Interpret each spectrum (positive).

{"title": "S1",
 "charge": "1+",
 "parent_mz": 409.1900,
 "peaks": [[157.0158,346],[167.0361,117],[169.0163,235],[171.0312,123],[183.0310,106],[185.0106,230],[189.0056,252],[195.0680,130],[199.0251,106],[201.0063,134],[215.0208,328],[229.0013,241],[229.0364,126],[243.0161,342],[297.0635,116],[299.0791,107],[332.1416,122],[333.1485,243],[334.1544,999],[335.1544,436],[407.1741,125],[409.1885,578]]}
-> Likely metal adduct ion. Estimated probability 0.73. Elutes at 411 s.

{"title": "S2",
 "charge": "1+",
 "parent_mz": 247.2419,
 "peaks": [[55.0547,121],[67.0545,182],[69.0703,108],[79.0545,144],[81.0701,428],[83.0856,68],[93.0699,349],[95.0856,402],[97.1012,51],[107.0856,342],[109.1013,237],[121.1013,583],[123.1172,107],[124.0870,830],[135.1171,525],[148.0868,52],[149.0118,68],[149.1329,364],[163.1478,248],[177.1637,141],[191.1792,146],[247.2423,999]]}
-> Ion formula C18H31+; adduct and structure open. Estimated probability 1.00. Elutes at 404 s.

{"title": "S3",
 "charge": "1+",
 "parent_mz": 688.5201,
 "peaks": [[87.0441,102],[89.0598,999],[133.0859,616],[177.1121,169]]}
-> C34H74NO12+; most likely C34H70O12 as [M+NH4]+. No structure assigned. Class: Organooxygen compounds. Estimated probability 0.88. Elutes at 413 s.
Possible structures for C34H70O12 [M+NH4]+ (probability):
- CCCCCCCCCCCCOCCOCCOCCOCCOCCOCCOCCOCCOCCOCCOCCO: 36%
- CCCCCCCCCCC(C)OCCOCCOCCOCCOCCOCCOCCOCCOCCOCCOCCO (in silico): 4%
- other: 60%

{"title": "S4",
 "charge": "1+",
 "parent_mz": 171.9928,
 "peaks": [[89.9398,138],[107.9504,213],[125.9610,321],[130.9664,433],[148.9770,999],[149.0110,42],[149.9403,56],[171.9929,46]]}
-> Likely inorganic or metal-containing ion. Estimated probability 0.80. Elutes at 401 s.

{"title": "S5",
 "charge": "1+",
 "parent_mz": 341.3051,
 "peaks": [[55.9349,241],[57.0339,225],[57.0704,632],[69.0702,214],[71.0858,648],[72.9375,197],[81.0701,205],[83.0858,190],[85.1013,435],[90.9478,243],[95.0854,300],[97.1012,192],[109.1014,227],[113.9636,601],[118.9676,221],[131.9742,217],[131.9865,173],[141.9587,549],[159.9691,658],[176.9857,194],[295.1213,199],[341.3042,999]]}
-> Ion formula C21H41O3+; adduct and structure open. Elutes at 400 s.

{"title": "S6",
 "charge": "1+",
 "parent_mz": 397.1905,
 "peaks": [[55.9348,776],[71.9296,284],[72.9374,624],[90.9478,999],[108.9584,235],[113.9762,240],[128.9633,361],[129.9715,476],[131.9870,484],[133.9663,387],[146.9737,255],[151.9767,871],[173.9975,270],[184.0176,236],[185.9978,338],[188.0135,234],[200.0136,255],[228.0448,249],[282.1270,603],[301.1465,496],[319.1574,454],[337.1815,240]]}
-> Probably not a sample metabolite as such: iron adduct ion, FeC16H38N2O3Cl+. Estimated probability 0.71. Elutes at 410 s.

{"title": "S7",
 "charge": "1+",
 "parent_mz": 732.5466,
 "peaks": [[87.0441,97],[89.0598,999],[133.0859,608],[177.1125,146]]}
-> Tentatively CCCCCCCCCCCCOCCOCCOCCOCCOCCOCCOCCOCCOCCOCCOCCOCCO or a related isomer (C36H74O13, [M+NH4]+). Class: Organooxygen compounds. Estimated probability 0.52. Elutes at 413 s.
Possible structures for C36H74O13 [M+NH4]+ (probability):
- CCCCCCCCCCCCOCCOCCOCCOCCOCCOCCOCCOCCOCCOCCOCCOCCO: 52%
- other: 48%

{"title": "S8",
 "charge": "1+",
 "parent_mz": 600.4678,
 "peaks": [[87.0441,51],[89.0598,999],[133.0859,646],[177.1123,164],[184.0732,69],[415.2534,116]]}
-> Likely Polidocanol, CCCCCCCCCCCCOCCOCCOCCOCCOCCOCCOCCOCCOCCO or a close isomer (C30H62O10, [M+NH4]+). Class: Organooxygen compounds. Estimated probability 0.86. Elutes at 414 s.
Possible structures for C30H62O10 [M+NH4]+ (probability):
- Polidocanol, CCCCCCCCCCCCOCCOCCOCCOCCOCCOCCOCCOCCOCCO: 86%
- other: 14%

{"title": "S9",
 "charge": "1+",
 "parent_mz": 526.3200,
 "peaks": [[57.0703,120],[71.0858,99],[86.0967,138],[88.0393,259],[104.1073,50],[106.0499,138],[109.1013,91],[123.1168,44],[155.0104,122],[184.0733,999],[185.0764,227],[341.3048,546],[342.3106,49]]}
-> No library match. No formula scored well. Fragments with one fitting formula: 106.0499 C3H8NO3+, 88.0393 C3H6NO2+, 86.0967 C5H12N+, 71.0858 C5H11+, 57.0703 C4H9+. Elutes at 401 s.

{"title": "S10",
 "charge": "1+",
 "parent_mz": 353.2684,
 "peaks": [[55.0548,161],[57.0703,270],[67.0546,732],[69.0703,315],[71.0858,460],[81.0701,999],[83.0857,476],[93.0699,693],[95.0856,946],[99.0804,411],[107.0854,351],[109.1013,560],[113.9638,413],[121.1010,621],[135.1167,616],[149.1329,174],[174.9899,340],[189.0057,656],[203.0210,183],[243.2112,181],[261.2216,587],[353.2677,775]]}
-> Tentatively the lipid MG 18:3 (C21H36O4, [M+H]+). Estimated probability 0.55. Elutes at 406 s.

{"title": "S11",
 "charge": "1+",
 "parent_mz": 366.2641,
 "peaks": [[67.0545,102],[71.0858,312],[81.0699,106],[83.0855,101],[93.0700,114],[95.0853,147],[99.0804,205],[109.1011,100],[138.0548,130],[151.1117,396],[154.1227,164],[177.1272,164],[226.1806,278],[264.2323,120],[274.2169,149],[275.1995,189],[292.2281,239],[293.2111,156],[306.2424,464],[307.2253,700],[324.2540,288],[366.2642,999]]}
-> Ion formula C21H36NO4+; adduct and structure open. Estimated probability 0.99. Elutes at 414 s.

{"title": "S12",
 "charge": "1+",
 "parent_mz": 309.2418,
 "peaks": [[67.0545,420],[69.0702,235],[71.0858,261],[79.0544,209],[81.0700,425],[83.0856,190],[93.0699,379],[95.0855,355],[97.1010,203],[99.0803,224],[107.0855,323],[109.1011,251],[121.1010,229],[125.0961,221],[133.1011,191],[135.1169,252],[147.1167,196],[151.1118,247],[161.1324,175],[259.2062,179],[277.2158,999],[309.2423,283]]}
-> Tentatively the lipid FA 18:3;O methyl ester (C19H32O3, [M+H]+). Estimated probability 0.63. Elutes at 400 s.

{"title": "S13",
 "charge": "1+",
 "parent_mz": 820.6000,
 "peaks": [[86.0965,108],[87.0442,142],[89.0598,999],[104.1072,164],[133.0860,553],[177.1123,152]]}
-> Best ion formula, uncertain: C40H86NO15+. Estimated probability 0.65. Elutes at 411 s.
Possible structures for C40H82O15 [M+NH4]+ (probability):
- CCCCCCCCCCCCOCCOCCOCCOCCOCCOCCOCCOCCOCCOCCOCCOCCOCCOCCO: 36%
- other: 64%

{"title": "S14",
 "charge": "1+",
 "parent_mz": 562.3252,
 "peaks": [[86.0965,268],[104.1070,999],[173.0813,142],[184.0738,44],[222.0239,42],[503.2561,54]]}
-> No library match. No formula scored well. Fragments with one fitting formula: 104.1070 C5H14NO+, 86.0965 C5H12N+. Elutes at 411 s.

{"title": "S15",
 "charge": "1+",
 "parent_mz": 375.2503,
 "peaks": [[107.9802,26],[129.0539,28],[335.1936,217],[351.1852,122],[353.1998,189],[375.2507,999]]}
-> Ion formula C21H36NaO4+; adduct and structure open. This ion alone may not settle the call. Elutes at 400 s.

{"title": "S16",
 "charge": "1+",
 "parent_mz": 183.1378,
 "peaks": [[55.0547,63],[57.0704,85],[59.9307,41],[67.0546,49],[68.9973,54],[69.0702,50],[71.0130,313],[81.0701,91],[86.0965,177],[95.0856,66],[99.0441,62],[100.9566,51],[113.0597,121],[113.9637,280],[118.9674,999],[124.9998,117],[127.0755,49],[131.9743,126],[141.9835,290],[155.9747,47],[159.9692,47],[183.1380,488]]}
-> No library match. No formula scored well. Fragments with one fitting formula: 113.0597 C6H9O2+, 95.0856 C7H11+, 81.0701 C6H9+, 71.0130 C3H3O2+, 57.0704 C4H9+. Elutes at 409 s.

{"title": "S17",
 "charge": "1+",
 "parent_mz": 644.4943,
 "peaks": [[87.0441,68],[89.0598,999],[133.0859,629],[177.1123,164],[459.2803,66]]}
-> C32H70NO11+; most likely C32H66O11 as [M+NH4]+. No structure assigned. Class: Organooxygen compounds. Estimated probability 0.90. Elutes at 414 s.
Possible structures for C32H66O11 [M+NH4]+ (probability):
- CCCCCCCCCCCCOCCOCCOCCOCCOCCOCCOCCOCCOCCOCCO: 37%
- CC(C)CC(C)CC(CC(C)C)OCCOCCOCCOCCOCCOCCOCCOCCOCCOCCO: 6%
- CCCCCCCCCCC(C)OCCOCCOCCOCCOCCOCCOCCOCCOCCOCCO (in silico): 4%
- other: 53%

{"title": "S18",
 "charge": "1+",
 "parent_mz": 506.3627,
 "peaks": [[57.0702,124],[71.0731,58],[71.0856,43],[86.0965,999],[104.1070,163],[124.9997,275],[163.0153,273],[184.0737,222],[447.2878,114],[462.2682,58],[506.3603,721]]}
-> Probably LPC 18:0, C26H54NO7P, as [M+H-H2O]+. Estimated probability 0.87. Elutes at 410 s.

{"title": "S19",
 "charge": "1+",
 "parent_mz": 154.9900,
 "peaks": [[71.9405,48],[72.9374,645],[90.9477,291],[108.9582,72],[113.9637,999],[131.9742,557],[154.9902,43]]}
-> Likely inorganic or metal-containing ion. Estimated probability 0.80. Elutes at 405 s.

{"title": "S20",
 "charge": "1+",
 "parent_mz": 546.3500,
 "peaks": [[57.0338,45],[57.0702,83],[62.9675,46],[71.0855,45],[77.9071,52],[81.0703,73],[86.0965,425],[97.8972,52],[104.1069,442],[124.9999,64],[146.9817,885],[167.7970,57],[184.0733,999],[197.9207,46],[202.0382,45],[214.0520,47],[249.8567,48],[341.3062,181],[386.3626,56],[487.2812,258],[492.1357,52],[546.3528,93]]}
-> Ion formula C26H54NNaO7P+; adduct and structure open. Class: Glycerophospholipids. A better scan would help confirm this. Estimated probability 0.93. Elutes at 402 s.

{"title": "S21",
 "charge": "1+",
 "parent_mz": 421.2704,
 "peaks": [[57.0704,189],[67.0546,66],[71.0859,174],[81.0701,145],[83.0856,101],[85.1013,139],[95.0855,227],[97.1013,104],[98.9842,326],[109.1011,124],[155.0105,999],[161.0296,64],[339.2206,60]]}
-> Best ion formula, uncertain: C21H42O6P+. Class: Glycerophospholipids. Estimated probability 0.74. Elutes at 415 s.
Possible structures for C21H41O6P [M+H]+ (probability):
- CPA(18:0/0:0), CCCCCCCCCCCCCCCCCC(=O)OCC1COP(=O)(O)O1: 41%
- other: 59%

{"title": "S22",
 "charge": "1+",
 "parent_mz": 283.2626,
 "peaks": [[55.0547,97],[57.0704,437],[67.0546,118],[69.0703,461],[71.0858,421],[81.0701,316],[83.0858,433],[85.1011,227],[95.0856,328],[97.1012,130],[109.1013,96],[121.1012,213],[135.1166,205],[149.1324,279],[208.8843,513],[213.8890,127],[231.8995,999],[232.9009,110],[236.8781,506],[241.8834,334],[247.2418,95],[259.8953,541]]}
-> Best ion formula, uncertain: C18H35O2+. Estimated probability 0.76. Elutes at 407 s.

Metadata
Sample origin: Mus musculus
Mass spectrometer: Q Exactive
Preparation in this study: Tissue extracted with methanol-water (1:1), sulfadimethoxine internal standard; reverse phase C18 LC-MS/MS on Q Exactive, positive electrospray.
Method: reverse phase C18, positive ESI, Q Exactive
Extract: methanol-water (1:1)
Material: ileum
Dataset: ABX 3D Mouse Plates 1-16
Accession: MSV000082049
